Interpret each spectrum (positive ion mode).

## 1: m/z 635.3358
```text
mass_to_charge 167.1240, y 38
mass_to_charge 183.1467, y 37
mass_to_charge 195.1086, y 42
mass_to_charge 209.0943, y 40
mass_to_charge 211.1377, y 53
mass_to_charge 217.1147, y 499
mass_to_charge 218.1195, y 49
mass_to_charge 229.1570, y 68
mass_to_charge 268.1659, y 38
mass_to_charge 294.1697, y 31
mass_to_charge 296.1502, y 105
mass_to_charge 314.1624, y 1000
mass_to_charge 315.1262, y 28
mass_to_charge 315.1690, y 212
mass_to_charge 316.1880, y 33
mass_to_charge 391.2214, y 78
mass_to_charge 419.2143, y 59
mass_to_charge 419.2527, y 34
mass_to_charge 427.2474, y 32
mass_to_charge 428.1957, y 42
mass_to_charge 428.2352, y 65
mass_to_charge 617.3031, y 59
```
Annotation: Likely formula C30H46N6O9 ([M+H]+, ion C30H47N6O9+). A better scan would help confirm this. (p = 0.87). Retention 213 s.
Structure candidates for C30H46N6O9 [M+H]+, most likely first: CC(C)CC(NC(=O)C1CCCN1C(=O)C1CCC(=O)N1)C(=O)N1CCCC1C(=O)N1CCCC1C(=O)NC(C(=O)O)C(C)O (in silico) (11%) | other (89%)
Fragment ions: m/z 315.1690 C18H23N2O3+ | m/z 314.1624 C21H20N3+ | m/z 229.1570 C16H21O+ | m/z 211.1377 C6H19N4O4+ | m/z 195.1086 C5H15N4O4+

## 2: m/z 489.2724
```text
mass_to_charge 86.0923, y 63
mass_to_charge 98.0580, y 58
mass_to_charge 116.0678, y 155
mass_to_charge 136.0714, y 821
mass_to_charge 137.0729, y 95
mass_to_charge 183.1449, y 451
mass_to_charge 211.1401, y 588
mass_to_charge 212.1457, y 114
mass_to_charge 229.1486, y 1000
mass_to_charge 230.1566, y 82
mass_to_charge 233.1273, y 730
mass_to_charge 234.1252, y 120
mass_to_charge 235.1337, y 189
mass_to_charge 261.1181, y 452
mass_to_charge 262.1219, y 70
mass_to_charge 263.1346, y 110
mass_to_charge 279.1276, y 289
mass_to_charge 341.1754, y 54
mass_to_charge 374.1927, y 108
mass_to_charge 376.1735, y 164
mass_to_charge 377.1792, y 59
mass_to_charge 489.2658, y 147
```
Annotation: Composition C25H37N4O6+; not identified further. Likely class: Polypeptides. A better scan would help confirm this. (p = 0.97). Retention 215 s.
Fragment ions: m/z 489.2658 precursor | m/z 376.1735 C20H26NO6+ | m/z 374.1927 C21H28NO5+ | m/z 279.1276 C9H19N4O6+ | m/z 263.1346 C9H19N4O5+ | m/z 261.1181 C9H17N4O5+ | m/z 234.1252 C17H16N+ | m/z 233.1273 C13H17N2O2+ | m/z 211.1401 C6H19N4O4+ | m/z 136.0714 C3H10N3O3+

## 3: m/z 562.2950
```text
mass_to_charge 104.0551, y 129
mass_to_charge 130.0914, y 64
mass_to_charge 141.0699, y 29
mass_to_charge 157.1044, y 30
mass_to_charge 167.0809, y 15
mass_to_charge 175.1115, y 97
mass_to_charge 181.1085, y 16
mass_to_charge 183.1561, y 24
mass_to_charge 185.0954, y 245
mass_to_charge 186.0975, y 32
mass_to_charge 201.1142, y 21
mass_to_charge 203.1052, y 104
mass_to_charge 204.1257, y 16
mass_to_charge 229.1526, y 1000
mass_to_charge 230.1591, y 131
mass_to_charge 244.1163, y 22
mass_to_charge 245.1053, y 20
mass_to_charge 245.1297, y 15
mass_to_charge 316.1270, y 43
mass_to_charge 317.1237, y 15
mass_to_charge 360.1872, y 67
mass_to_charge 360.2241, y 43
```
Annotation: Likely formula C24H43N5O8S ([M+H]+, ion C24H44N5O8S+). (p = 0.89). Retention 215 s.
Fragment ions: m/z 316.1270 C8H22N5O6S+ | m/z 230.1591 C9H20N5O2+ | m/z 229.1526 C11H21N2O3+ | m/z 203.1052 C13H15O2+ | m/z 185.0954 C13H13O+ | m/z 175.1115 C12H15O+

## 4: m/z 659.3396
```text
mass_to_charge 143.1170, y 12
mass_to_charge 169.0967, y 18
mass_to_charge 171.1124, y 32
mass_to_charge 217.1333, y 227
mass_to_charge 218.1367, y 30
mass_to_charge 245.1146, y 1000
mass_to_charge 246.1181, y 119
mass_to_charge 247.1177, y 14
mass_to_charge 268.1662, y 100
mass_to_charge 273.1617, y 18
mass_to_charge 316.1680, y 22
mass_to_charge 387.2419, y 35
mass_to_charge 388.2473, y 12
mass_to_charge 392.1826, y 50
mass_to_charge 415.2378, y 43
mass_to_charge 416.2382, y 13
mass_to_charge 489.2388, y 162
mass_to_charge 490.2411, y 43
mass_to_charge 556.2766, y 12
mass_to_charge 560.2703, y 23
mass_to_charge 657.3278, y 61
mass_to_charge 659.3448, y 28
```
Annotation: [M+H]+ of C32H46N6O9; probably CC(NC(=O)C(N)C(C)C)C(=O)N1CCCC1C(=O)NC(Cc1ccccc1)C(=O)N1CCCC1C(=O)NC(CCC(=O)O)C(=O)O or a near isomer. Likely class: Carboxylic acids and derivatives. (p = 0.80). Retention 219 s.
Structure candidates for C32H46N6O9 [M+H]+, most likely first: CC(NC(=O)C(N)C(C)C)C(=O)N1CCCC1C(=O)NC(Cc1ccccc1)C(=O)N1CCCC1C(=O)NC(CCC(=O)O)C(=O)O (80%) | other (20%)
Fragment ions: m/z 489.2388 C29H33N2O5+ | m/z 217.1333 C13H17N2O+

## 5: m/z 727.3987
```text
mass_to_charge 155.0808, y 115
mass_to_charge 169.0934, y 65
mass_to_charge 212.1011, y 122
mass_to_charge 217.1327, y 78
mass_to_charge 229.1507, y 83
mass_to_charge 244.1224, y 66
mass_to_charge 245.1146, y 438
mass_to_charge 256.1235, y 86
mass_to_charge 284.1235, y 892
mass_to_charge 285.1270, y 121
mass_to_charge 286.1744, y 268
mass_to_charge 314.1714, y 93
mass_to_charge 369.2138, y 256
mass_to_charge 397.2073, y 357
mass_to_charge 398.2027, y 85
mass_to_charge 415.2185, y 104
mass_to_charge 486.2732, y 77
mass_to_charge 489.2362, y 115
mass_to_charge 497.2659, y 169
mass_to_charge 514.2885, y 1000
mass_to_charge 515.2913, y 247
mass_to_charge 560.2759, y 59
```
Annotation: Ion formula probably C32H55N8O11+. (p = 0.88). Retention 226 s.
Fragment ions: m/z 560.2759 C25H42N3O11+ | m/z 256.1235 C6H18N5O6+ | m/z 217.1327 C13H17N2O+ | m/z 212.1011 C9H14N3O3+ | m/z 155.0808 C7H11N2O2+

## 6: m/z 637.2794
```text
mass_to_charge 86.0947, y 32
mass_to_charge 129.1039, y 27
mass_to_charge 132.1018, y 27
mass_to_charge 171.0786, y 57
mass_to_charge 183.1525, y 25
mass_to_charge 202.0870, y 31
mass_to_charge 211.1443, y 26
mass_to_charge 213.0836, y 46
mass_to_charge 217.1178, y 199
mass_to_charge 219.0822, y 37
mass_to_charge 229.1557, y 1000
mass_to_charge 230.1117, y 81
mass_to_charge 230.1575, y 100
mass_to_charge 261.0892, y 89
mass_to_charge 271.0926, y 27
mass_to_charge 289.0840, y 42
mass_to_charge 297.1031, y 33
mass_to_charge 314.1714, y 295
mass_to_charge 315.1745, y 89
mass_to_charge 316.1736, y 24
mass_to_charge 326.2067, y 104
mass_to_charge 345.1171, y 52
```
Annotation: Ion formula probably C26H45N4O12S+. (p = 0.54). Retention 227 s.
Fragment ions: m/z 230.1117 C9H16N3O4+ | m/z 217.1178 C9H17N2O4+ | m/z 171.0786 C12H11O+

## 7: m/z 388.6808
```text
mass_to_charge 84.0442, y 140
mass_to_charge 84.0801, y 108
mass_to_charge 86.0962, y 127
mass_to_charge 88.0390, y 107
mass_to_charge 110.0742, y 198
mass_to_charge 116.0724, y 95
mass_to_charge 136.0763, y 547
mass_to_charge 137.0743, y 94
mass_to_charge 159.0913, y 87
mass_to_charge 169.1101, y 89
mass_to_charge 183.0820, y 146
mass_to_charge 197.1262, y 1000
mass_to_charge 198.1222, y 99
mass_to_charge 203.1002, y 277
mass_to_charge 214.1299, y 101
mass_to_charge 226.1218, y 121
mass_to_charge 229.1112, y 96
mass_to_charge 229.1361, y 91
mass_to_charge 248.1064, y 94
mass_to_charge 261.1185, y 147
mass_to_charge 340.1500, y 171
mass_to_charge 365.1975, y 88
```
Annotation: By mass alone: 88.0390 C3H6NO2+, 86.0962 C5H12N+, 84.0801 C5H10N+, 84.0442 C4H6NO+. Retention 228 s.

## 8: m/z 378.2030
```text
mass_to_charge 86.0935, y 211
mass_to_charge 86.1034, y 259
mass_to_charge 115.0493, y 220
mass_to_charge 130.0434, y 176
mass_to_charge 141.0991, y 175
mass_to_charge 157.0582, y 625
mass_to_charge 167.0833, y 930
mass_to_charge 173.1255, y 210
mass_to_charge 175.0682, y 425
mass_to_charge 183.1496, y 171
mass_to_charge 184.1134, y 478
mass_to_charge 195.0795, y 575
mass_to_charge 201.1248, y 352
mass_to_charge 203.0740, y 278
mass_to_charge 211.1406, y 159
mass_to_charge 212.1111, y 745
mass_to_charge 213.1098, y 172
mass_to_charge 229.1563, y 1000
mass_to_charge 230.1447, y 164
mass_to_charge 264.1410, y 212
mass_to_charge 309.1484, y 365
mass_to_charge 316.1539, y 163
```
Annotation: Ion formula probably C19H28N3O5+. A better scan would help confirm this. Retention 229 s.

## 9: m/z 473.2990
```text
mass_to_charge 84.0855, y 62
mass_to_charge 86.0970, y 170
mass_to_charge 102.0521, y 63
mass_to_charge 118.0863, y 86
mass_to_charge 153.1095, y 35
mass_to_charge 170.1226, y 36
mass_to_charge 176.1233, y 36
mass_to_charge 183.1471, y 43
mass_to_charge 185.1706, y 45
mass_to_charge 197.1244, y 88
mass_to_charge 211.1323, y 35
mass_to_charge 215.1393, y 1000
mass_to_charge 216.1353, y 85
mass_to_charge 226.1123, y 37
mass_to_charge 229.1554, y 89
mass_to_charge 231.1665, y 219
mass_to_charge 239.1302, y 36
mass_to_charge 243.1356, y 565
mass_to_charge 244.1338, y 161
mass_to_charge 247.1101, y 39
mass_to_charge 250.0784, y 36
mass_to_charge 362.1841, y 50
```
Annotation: Likely formula C22H40N4O7 ([M+H]+, ion C22H41N4O7+). (p = 0.89). Retention 229 s.
Fragment ions: m/z 244.1338 C15H18NO2+ | m/z 243.1356 C16H19O2+ | m/z 215.1393 C10H19N2O3+ | m/z 197.1244 C5H17N4O4+ | m/z 183.1471 C10H19N2O+ | m/z 118.0863 C5H12NO2+ | m/z 86.0970 C5H12N+

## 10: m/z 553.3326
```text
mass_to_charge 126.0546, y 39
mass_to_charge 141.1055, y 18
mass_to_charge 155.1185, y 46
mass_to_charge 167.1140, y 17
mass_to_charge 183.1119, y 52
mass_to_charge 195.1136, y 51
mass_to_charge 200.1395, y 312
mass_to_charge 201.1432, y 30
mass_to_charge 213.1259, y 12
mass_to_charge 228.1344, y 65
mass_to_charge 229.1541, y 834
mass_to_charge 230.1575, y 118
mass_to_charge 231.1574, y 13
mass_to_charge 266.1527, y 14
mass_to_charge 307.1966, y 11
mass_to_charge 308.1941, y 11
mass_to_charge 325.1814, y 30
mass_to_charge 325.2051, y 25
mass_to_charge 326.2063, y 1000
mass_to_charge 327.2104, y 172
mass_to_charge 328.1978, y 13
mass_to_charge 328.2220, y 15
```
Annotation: Tentatively CCC(C)C(NC(=O)C(N)CC(N)=O)C(=O)N1CCCC1C(=O)N1CCCC1C(=O)NC(CC(C)C)C(=O)O or a related isomer (C26H44N6O7, [M+H]+). Likely class: Polypeptides. (p = 0.52). Retention 231 s.
Structure candidates for C26H44N6O7 [M+H]+, most likely first: CCC(C)C(NC(=O)C(N)CC(N)=O)C(=O)N1CCCC1C(=O)N1CCCC1C(=O)NC(CC(C)C)C(=O)O (30%) | CCC(C)C(NC(=O)C1CCCN1C(=O)C1CCCN1C(=O)C(NC(=O)C(N)CC(N)=O)C(C)CC)C(=O)O (in silico) (10%) | other (60%)
Fragment ions: m/z 326.2063 C16H28N3O4+ | m/z 229.1541 C11H21N2O3+ | m/z 183.1119 C9H15N2O2+ | m/z 155.1185 C8H15N2O+

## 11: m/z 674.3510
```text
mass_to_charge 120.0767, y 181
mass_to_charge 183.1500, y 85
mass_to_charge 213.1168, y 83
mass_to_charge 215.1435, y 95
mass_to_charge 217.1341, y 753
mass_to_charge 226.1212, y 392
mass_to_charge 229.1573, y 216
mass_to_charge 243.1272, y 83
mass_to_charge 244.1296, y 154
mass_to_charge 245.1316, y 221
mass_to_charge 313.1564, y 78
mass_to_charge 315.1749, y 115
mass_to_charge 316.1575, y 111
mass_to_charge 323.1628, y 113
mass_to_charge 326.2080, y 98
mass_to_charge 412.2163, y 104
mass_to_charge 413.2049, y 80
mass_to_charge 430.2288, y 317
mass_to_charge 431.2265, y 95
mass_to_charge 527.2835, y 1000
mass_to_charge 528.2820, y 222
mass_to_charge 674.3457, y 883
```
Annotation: Tentatively CC(C)C(NC(=O)C(CO)NC(=O)C(CCC(N)=O)NC(=O)C1CCCN1C(=O)C1CCCN1C(=O)C(N)Cc1ccccc1)C(=O)O or a related isomer (C32H47N7O9, [M+H]+). Likely class: Polypeptides. (p = 0.69). Retention 234 s.
Structure candidates for C32H47N7O9 [M+H]+, most likely first: CC(C)C(NC(=O)C(CO)NC(=O)C(CCC(N)=O)NC(=O)C1CCCN1C(=O)C1CCCN1C(=O)C(N)Cc1ccccc1)C(=O)O (69%) | other (31%)
Fragment ions: m/z 674.3457 precursor | m/z 413.2049 C23H29N2O5+ | m/z 323.1628 C21H23O3+ | m/z 245.1316 C19H17+ | m/z 229.1573 C16H21O+ | m/z 226.1212 C15H16NO+ | m/z 217.1341 C13H17N2O+ | m/z 215.1435 C15H19O+ | m/z 120.0767 C3H10N3O2+

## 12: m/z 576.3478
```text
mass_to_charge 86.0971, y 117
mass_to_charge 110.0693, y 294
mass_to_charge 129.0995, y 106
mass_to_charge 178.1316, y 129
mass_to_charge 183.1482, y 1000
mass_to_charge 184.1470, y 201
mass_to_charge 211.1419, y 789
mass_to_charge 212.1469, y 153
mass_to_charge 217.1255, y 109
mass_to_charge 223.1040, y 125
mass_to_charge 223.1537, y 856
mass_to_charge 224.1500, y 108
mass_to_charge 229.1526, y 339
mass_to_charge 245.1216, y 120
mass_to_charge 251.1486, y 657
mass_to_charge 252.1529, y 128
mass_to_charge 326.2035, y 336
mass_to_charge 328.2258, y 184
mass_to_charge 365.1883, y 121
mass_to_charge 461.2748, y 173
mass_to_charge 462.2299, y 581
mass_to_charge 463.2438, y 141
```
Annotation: Likely formula C28H45N7O6 ([M+H]+, ion C28H46N7O6+). Likely class: Polypeptides. A better scan would help confirm this. (p = 0.91). Retention 234 s.
Structure candidates for C28H45N7O6 [M+H]+, most likely first: CC(C)CC(NC(=O)C1CCCN1C(=O)C(CC(C)C)NC(=O)C(N)Cc1cnc[nH]1)C(=O)N1CCCC1C(=O)O (30%) | CCC(C)C(NC(=O)C1CCCN1C(=O)C(NC(=O)C(N)Cc1cnc[nH]1)C(C)CC)C(=O)N1CCCC1C(=O)O (in silico) (3%) | CCC(C)C(NC(=O)C(N)Cc1cnc[nH]1)C(=O)N1CCCC1C(=O)NC(CC(C)C)C(=O)N1CCCC1C(=O)O (in silico) (3%) | other (64%)
Fragment ions: m/z 463.2438 C25H31N6O3+ | m/z 462.2299 C22H32N5O6+ | m/z 461.2748 C24H37N4O5+ | m/z 365.1883 C16H25N6O4+ | m/z 229.1526 C11H21N2O3+ | m/z 211.1419 C11H19N2O2+ | m/z 183.1482 C10H19N2O+ | m/z 178.1316 C10H16N3+ | m/z 110.0693 C5H8N3+ | m/z 86.0971 C5H12N+

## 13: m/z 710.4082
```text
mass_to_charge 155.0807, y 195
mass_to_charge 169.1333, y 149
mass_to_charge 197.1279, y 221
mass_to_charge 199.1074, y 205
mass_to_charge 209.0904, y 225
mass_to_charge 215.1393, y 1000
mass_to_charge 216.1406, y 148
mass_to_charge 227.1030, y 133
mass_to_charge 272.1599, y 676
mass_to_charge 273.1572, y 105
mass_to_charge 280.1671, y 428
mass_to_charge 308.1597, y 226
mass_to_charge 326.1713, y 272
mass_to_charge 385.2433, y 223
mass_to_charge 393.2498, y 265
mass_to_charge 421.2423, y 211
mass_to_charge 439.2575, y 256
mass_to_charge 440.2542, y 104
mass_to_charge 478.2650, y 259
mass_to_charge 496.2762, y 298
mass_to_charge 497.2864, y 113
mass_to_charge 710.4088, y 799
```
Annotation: Tentatively CC(C)CC(NC(=O)C(NC(=O)C1CCCN1C(=O)C(N)CCC(=O)O)C(C)C)C(=O)NCC(=O)N1CCCC1C(=O)NC(C(=O)O)C(C)C or a related isomer (C33H55N7O10, [M+H]+). Likely class: Polypeptides. (p = 0.66). Retention 235 s.
Structure candidates for C33H55N7O10 [M+H]+, most likely first: CC(C)CC(NC(=O)C(NC(=O)C1CCCN1C(=O)C(N)CCC(=O)O)C(C)C)C(=O)NCC(=O)N1CCCC1C(=O)NC(C(=O)O)C(C)C (66%) | other (34%)
Fragment ions: m/z 710.4088 precursor | m/z 496.2762 C23H38N5O7+ | m/z 280.1671 C19H22NO+ | m/z 273.1572 C16H21N2O2+ | m/z 215.1393 C10H19N2O3+ | m/z 209.0904 C10H13N2O3+ | m/z 199.1074 C9H15N2O3+ | m/z 197.1279 C10H17N2O2+ | m/z 169.1333 C9H17N2O+ | m/z 155.0807 C7H11N2O2+

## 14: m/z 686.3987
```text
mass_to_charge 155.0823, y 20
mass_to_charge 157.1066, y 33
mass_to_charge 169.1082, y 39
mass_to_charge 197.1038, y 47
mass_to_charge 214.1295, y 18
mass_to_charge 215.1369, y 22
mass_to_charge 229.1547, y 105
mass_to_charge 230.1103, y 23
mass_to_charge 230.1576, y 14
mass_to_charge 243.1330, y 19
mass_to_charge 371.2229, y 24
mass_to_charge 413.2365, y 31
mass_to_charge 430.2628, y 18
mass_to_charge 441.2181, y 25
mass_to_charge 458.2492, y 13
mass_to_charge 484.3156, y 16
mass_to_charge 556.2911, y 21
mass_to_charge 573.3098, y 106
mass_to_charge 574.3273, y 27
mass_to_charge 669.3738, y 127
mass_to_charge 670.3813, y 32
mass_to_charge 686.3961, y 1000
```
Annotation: Tentatively CCC(C)C(NC(=O)C1CCCN1C(=O)C(Cc1ccccc1)NC(=O)C1CCCN1C(=O)CNC(=O)C(N)CCCNC(=N)N)C(=O)O or a related isomer (C33H51N9O7, [M+H]+). Likely class: Polypeptides. (p = 0.61). Retention 239 s.
Structure candidates for C33H51N9O7 [M+H]+, most likely first: CCC(C)C(NC(=O)C1CCCN1C(=O)C(Cc1ccccc1)NC(=O)C1CCCN1C(=O)CNC(=O)C(N)CCCNC(=N)N)C(=O)O (61%) | CC(C)CC(NC(=O)C1CCCN1C(=O)C(Cc1ccccc1)NC(=O)C1CCCN1C(=O)CNC(=O)C(N)CCCNC(=N)N)C(=O)O (in silico) (3%) | other (36%)
Fragment ions: m/z 686.3961 precursor | m/z 669.3738 C33H49N8O7+ (NH3 lost) | m/z 574.3273 C28H44N7O6+ | m/z 573.3098 C27H41N8O6+ | m/z 441.2181 C17H29N8O6+ | m/z 229.1547 C11H21N2O3+ | m/z 214.1295 C8H16N5O2+ | m/z 169.1082 C7H13N4O+ | m/z 157.1066 C6H13N4O+

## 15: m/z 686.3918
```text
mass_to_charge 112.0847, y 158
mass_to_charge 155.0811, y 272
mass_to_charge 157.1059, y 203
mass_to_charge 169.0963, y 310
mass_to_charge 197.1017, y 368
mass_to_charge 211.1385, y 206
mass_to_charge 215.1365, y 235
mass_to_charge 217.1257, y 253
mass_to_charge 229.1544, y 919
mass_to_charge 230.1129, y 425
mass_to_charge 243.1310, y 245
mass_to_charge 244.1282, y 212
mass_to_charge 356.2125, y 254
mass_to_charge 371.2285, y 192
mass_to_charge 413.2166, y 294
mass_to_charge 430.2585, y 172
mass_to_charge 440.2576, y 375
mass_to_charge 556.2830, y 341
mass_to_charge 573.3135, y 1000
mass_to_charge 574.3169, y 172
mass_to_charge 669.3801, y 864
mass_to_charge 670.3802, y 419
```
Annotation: Tentatively CCC(C)C(NC(=O)C1CCCN1C(=O)C(Cc1ccccc1)NC(=O)C1CCCN1C(=O)CNC(=O)C(N)CCCNC(=N)N)C(=O)O or a related isomer (C33H51N9O7, [M+H]+). Likely class: Polypeptides. (p = 0.51). Retention 240 s.
Structure candidates for C33H51N9O7 [M+H]+, most likely first: CCC(C)C(NC(=O)C1CCCN1C(=O)C(Cc1ccccc1)NC(=O)C1CCCN1C(=O)CNC(=O)C(N)CCCNC(=N)N)C(=O)O (41%) | CC(C)CC(NC(=O)C1CCCN1C(=O)C(Cc1ccccc1)NC(=O)C1CCCN1C(=O)CNC(=O)C(N)CCCNC(=N)N)C(=O)O (in silico) (3%) | other (56%)
Fragment ions: m/z 556.2830 C27H38N7O6+ | m/z 413.2166 C22H29N4O4+ | m/z 229.1544 C11H21N2O3+ | m/z 211.1385 C6H19N4O4+ | m/z 169.0963 C8H13N2O2+ | m/z 155.0811 C7H11N2O2+

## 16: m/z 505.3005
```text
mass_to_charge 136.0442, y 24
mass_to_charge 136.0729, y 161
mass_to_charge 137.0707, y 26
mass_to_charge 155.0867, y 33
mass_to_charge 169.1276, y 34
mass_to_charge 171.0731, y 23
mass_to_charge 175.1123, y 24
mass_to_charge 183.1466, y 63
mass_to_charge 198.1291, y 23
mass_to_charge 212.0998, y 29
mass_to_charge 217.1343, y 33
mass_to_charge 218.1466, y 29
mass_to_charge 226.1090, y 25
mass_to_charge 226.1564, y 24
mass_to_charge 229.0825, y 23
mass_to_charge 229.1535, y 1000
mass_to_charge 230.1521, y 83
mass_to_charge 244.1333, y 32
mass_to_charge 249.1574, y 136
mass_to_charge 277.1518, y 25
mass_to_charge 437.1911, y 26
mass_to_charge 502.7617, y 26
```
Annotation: Tentatively CCC(C)C(NC(=O)C1CCCN1C(=O)C(NC(=O)C(N)Cc1ccc(O)cc1)C(C)CC)C(=O)O or a related isomer (C26H40N4O6, [M+H]+). (p = 0.52). Retention 241 s.
Structure candidates for C26H40N4O6 [M+H]+, most likely first: CCC(C)C(NC(=O)C1CCCN1C(=O)C(NC(=O)C(N)Cc1ccc(O)cc1)C(C)CC)C(=O)O (38%) | CCC(C)C(NC(=O)C1CCCN1C(=O)C(CC(C)C)NC(=O)C(N)Cc1ccc(O)cc1)C(=O)O (in silico) (3%) | CCC(C)C(NC(=O)C(N)Cc1ccc(O)cc1)C(=O)N1CCCC1C(=O)NC(CC(C)C)C(=O)O (in silico) (3%) | other (56%)
Fragment ions: m/z 249.1574 C14H21N2O2+ | m/z 230.1521 C15H20NO+ | m/z 229.1535 C11H21N2O3+

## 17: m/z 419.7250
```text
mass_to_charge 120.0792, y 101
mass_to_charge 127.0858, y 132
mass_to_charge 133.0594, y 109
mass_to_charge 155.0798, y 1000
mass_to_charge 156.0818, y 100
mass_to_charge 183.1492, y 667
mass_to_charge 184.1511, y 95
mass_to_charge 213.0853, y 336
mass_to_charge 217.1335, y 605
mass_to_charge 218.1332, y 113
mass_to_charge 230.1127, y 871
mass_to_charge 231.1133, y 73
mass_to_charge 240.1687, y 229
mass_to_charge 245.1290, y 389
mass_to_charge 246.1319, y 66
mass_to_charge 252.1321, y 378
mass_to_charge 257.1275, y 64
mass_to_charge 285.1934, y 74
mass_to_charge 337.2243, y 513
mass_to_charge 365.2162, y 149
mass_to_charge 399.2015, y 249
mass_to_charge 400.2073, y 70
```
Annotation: No confident match or formula. Retention 243 s.

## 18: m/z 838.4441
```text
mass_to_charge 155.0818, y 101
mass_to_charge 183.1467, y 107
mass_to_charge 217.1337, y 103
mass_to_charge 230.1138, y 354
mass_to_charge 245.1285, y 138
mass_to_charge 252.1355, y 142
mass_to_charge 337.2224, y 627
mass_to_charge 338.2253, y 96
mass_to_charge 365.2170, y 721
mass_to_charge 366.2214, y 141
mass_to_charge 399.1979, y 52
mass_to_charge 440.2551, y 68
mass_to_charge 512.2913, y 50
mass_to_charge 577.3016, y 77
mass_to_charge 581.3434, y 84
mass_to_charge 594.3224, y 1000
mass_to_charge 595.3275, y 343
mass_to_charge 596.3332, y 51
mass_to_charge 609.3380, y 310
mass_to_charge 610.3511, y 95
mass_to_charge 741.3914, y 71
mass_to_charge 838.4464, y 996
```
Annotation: Tentatively CCC(C)C(NC(=O)C1CCCN1C(=O)CNC(=O)C1CCCN1C(=O)C(Cc1ccccc1)NC(=O)C1CCCN1)C(=O)N1CCCC1C(=O)NC(CC(N)=O)C(=O)O or a related isomer (C41H59N9O10, [M+H]+). Likely class: Peptidomimetics. (p = 0.52). Retention 244 s.
Structure candidates for C41H59N9O10 [M+H]+, most likely first: CCC(C)C(NC(=O)C1CCCN1C(=O)CNC(=O)C1CCCN1C(=O)C(Cc1ccccc1)NC(=O)C1CCCN1)C(=O)N1CCCC1C(=O)NC(CC(N)=O)C(=O)O (52%) | CC(C)CC(NC(=O)C1CCCN1C(=O)CNC(=O)C1CCCN1C(=O)C(Cc1ccccc1)NC(=O)C1CCCN1)C(=O)N1CCCC1C(=O)NC(CC(N)=O)C(=O)O (in silico) (5%) | other (43%)
Fragment ions: m/z 838.4464 precursor | m/z 741.3914 C36H53N8O9+ (C5H7NO lost) | m/z 217.1337 C13H17N2O+ | m/z 155.0818 C7H11N2O2+

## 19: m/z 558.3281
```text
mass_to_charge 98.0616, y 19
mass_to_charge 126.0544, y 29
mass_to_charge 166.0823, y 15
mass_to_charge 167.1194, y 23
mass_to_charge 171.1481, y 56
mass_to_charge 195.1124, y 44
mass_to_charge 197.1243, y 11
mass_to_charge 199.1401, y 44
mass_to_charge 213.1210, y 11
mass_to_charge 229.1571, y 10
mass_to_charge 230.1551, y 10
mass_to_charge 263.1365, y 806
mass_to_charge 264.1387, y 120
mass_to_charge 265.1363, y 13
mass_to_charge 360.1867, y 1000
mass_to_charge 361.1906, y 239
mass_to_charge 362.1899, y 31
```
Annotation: [M+H]+ of C29H43N5O6; probably CC(C)C(N)C(=O)NC(C(=O)N1CCCC1C(=O)N1CCCC1C(=O)NC(Cc1ccccc1)C(=O)O)C(C)C or a near isomer. Likely class: Polypeptides. (p = 0.79). Retention 245 s.
Structure candidates for C29H43N5O6 [M+H]+, most likely first: CC(C)C(N)C(=O)NC(C(=O)N1CCCC1C(=O)N1CCCC1C(=O)NC(Cc1ccccc1)C(=O)O)C(C)C (79%) | other (21%)
Fragment ions: m/z 360.1867 C14H26N5O6+ | m/z 263.1365 C14H19N2O3+ | m/z 195.1124 C10H15N2O2+ | m/z 171.1481 C9H19N2O+

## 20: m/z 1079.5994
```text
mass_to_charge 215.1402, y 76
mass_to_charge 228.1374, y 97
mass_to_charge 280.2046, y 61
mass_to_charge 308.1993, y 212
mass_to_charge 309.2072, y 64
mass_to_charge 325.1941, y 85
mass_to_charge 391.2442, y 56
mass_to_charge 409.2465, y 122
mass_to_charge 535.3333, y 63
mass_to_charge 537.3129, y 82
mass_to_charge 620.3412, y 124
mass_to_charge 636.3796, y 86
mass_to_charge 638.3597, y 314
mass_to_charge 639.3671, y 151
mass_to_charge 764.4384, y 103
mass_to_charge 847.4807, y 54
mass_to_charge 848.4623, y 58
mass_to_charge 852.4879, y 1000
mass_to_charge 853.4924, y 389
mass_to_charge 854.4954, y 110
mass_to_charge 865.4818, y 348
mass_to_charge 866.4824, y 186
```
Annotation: Tentatively CCC(C)C(NC(=O)C(N)CC(N)=O)C(=O)N1CCCC1C(=O)N1CCCC1C(=O)NC(CC(C)C)C(=O)NC(C(=O)NC(CCC(N)=O)C(=O)NC(C(=O)N1CCCC1C(=O)NC(C(=O)O)C(C)C)C(C)O)C(C)O or a related isomer (C49H82N12O15, [M+H]+). Likely class: Polypeptides. (p = 0.50). Retention 250 s.
Structure candidates for C49H82N12O15 [M+H]+, most likely first: CCC(C)C(NC(=O)C(N)CC(N)=O)C(=O)N1CCCC1C(=O)N1CCCC1C(=O)NC(CC(C)C)C(=O)NC(C(=O)NC(CCC(N)=O)C(=O)NC(C(=O)N1CCCC1C(=O)NC(C(=O)O)C(C)C)C(C)O)C(C)O (34%) | CC(C)CC(NC(=O)C1CCCN1C(=O)C1CCCN1C(=O)C(CC(C)C)NC(=O)C(N)CC(N)=O)C(=O)NC(C(=O)NC(CCC(N)=O)C(=O)NC(C(=O)N1CCCC1C(=O)NC(C(=O)O)C(C)C)C(C)O)C(C)O (in silico) (3%) | other (63%)
Fragment ions: m/z 308.1993 C21H26NO+ | m/z 280.2046 C20H26N+ | m/z 228.1374 C15H18NO+

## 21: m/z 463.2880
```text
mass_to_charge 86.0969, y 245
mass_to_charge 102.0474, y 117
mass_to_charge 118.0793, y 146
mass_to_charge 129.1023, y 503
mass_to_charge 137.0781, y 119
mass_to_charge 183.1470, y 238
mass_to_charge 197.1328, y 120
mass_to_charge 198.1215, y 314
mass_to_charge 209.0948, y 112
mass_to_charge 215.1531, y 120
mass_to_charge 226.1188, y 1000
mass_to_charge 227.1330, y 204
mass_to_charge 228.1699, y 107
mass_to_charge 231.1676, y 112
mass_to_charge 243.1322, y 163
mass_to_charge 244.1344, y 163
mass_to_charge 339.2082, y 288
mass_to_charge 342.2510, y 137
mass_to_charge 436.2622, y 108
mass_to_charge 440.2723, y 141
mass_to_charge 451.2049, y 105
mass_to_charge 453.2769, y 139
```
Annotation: By mass alone: 86.0969 C5H12N+. Retention 250 s.

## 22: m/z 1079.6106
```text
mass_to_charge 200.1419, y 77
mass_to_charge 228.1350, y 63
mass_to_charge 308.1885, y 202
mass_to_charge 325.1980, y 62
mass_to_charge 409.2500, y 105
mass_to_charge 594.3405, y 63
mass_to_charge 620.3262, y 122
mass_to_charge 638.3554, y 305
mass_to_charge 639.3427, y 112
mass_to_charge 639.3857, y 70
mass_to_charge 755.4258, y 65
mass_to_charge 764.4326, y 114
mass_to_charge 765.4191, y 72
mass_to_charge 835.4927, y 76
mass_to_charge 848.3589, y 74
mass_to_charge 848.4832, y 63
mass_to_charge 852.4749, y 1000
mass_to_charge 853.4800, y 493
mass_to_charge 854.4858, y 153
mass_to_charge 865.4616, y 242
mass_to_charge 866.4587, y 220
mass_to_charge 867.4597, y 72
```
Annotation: Tentatively CCC(C)C(NC(=O)C(N)CC(N)=O)C(=O)N1CCCC1C(=O)N1CCCC1C(=O)NC(CC(C)C)C(=O)NC(C(=O)NC(CCC(N)=O)C(=O)NC(C(=O)N1CCCC1C(=O)NC(C(=O)O)C(C)C)C(C)O)C(C)O or a related isomer (C49H82N12O15, [M+H]+). Likely class: Polypeptides. (p = 0.51). Retention 252 s.
Fragment ions: m/z 848.3589 C38H54N7O15+ | m/z 200.1419 C14H18N+

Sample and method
Organism or sample type: Staphylococcus aureus
Acquired on: impact
Run details: medium: RPMI + 10% LB; time: 2.25 h; method: positive polarity, MS2; strain: D712
Data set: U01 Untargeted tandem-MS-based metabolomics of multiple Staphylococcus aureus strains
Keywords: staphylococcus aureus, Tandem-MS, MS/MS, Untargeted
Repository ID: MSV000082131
